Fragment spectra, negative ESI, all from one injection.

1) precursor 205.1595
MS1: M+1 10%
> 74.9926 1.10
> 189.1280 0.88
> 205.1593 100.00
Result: Tentative composition C14H21O-. A better scan would help confirm this. RT = 15.3 min Energy setting: 35.

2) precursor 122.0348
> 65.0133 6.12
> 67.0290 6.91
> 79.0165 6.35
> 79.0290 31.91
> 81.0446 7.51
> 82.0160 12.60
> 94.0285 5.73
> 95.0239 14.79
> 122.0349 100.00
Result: Losses from the precursor: HCN to 95.0239, HNCO to 79.0290. RT = 15.4 min Energy setting: 35.

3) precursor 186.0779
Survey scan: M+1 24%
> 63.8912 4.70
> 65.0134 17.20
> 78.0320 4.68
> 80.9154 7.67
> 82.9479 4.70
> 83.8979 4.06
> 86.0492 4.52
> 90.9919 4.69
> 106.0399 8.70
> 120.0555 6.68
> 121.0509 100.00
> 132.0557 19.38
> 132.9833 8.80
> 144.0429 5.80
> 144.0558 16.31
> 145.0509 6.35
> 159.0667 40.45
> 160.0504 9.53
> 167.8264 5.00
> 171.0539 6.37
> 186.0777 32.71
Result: The ion is C9H8N5-. A better scan would help confirm this. RT = 15.2 min Energy setting: 35.

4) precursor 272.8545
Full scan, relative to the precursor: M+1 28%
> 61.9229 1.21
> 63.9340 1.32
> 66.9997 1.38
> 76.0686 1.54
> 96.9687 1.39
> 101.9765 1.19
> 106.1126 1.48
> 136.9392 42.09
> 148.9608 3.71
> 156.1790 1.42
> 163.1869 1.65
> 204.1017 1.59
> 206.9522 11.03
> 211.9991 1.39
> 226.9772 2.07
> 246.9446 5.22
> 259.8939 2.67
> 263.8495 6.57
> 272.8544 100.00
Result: Reads as inorganic or metal-containing ion. RT = 15.3 min Energy setting: 35.

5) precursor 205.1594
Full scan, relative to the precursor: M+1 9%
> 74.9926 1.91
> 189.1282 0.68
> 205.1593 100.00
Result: Tentative composition C14H21O-. RT = 15.5 min Energy setting: 35.

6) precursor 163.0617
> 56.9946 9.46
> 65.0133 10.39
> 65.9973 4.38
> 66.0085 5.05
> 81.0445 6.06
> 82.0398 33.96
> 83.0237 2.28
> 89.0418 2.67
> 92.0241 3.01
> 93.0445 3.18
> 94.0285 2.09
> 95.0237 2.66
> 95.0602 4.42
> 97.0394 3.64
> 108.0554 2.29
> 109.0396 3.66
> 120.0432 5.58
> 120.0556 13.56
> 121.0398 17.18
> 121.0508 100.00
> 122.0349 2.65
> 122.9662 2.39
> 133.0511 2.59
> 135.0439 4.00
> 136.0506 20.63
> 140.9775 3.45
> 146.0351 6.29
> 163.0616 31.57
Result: Tentative composition C7H7N4O-. This ion alone may not settle the call. RT = 15.7 min Energy setting: 35.

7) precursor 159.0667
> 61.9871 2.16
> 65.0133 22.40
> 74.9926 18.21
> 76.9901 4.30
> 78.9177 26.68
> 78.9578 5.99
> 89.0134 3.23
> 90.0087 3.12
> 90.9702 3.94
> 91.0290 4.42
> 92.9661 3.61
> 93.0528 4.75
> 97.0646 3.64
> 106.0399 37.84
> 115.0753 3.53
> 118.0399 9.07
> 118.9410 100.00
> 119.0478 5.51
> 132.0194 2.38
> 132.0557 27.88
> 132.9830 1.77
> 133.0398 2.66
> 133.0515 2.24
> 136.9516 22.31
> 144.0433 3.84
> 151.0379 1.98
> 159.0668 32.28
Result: Tentative composition C8H7N4-. The call may need more than this one scan. The spectrum may be mixed. RT = 15.7 min Energy setting: 35.

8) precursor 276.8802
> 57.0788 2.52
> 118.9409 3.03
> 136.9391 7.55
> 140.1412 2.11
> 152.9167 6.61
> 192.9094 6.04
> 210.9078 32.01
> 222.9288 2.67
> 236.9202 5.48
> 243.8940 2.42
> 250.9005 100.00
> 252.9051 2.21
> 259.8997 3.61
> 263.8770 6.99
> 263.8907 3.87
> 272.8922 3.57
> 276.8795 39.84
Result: Reads as inorganic or metal-containing ion. RT = 15.6 min Energy setting: 35.

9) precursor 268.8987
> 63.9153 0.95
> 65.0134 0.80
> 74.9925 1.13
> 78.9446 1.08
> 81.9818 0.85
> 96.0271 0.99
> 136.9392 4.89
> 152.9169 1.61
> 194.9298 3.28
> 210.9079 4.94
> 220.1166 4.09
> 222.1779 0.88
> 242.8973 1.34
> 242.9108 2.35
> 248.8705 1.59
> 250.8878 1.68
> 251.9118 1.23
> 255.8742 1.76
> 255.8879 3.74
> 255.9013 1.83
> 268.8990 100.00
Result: Reads as inorganic or metal-containing ion. RT = 15.6 min Energy setting: 35.

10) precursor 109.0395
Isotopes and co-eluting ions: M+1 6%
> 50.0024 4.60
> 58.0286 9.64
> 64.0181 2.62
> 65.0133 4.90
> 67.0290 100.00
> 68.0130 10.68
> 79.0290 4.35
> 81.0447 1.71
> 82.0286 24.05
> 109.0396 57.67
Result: Losses from the precursor: HCN to 82.0286, C2H2O to 67.0290. RT = 15.4 min Energy setting: 35.

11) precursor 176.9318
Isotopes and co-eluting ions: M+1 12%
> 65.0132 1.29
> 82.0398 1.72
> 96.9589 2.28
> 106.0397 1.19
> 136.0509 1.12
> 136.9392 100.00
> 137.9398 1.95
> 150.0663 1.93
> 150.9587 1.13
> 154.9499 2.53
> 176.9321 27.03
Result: Reads as inorganic or metal-containing ion. RT = 15.4 min Energy setting: 35.

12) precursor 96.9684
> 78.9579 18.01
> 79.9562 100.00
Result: Reads as inorganic or metal-containing ion. A better scan would help confirm this. The spectrum may be mixed. RT = 15.2 min Energy setting: 35.

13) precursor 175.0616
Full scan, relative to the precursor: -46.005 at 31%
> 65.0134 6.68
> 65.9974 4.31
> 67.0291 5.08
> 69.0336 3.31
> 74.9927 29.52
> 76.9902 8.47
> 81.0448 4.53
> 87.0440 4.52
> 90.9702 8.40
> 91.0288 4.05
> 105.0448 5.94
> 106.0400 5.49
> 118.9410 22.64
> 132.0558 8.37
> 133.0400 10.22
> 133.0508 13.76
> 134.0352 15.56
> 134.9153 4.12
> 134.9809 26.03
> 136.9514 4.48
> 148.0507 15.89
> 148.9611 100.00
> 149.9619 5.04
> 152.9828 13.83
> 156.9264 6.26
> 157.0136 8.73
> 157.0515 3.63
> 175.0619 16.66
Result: Tentative composition C7H11O5-. A better scan would help confirm this. Some main peaks are unassigned, so the spectrum may be mixed. RT = 15.6 min Energy setting: 35.

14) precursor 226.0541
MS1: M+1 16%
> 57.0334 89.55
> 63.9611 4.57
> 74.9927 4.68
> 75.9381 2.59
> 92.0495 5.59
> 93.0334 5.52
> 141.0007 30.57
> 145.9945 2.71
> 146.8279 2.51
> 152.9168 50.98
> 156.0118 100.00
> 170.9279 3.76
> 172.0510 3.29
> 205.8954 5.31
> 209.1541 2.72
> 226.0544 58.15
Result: Tentative composition C10H12NO3S-. The call may need more than this one scan. RT = 15.3 min Energy setting: 35.

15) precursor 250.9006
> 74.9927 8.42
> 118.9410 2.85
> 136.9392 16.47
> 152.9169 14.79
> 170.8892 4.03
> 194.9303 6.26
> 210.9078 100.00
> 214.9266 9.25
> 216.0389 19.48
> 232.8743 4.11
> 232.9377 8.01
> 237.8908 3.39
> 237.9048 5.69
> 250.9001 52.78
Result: Reads as inorganic or metal-containing ion. RT = 15.4 min Energy setting: 35.

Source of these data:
Mass spectrometer: Q Exactive
Preparation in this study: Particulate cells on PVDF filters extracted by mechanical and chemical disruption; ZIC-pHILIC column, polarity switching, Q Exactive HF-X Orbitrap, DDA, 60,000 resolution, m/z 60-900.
Sample: method: HILIC negative mode DDA; run type: pooled QC; material: Marine particulate matter; chromatography: HILIC; SeQuant ZIC- pHILIC (150 x 2.1mm,5um)
Project: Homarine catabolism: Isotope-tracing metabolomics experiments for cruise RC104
